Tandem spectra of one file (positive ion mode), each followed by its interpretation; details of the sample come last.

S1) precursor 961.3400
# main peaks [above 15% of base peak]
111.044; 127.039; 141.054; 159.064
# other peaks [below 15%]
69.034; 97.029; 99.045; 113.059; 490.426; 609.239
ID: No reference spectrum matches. Formula: undetermined. Fragments with one fitting formula: 99.045 C5H7O2+, 97.029 C5H5O2+, 69.034 C4H5O+. Observed at 477 s.

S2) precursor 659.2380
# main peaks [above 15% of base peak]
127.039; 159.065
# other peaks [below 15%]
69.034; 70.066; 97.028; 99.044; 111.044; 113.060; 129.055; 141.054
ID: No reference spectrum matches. Formula: undetermined. Fragments with one fitting formula: 99.044 C5H7O2+, 70.066 C4H8N+, 69.034 C4H5O+. Observed at 478 s.

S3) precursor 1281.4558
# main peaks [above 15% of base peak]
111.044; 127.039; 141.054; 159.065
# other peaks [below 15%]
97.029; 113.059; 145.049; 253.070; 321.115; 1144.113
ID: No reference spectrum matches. Formula: undetermined. Fragments with one fitting formula: 111.044 C6H7O2+, 97.029 C5H5O2+. Observed at 482 s.

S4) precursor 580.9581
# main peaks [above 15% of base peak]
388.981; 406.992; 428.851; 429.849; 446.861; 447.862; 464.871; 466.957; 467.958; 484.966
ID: Likely inorganic or metal-containing ion. Observed at 479 s.

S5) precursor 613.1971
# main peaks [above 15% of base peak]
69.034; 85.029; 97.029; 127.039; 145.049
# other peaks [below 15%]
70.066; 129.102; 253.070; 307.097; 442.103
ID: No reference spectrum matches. Formula: undetermined. Fragments with one fitting formula: 97.029 C5H5O2+, 85.029 C4H5O2+, 69.034 C4H5O+. Observed at 471 s.

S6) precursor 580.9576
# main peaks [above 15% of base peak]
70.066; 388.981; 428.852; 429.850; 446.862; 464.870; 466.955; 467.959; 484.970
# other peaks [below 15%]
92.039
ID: Likely inorganic or metal-containing ion. Observed at 473 s.

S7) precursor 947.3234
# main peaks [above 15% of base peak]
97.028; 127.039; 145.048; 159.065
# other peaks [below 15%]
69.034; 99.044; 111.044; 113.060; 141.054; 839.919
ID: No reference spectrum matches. Formula: undetermined. Fragments with one fitting formula: 113.060 C6H9O2+, 99.044 C5H7O2+, 69.034 C4H5O+. Observed at 482 s.

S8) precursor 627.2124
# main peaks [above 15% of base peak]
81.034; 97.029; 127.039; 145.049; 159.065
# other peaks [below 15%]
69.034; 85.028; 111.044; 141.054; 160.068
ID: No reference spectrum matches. Formula: undetermined. Fragments with one fitting formula: 97.029 C5H5O2+, 85.028 C4H5O2+, 81.034 C5H5O+, 69.034 C4H5O+. Observed at 474 s.

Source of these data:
Organism: Nostoc punctiforme
Instrument: Q Exactive
Preparation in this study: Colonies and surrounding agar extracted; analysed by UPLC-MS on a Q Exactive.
This injection: genotype: wild type; extract: agar surrounding colonies; strain: ATCC 29133 (PCC 73102)
Title: Nostoc punctiforme ATCC 29133
Accession: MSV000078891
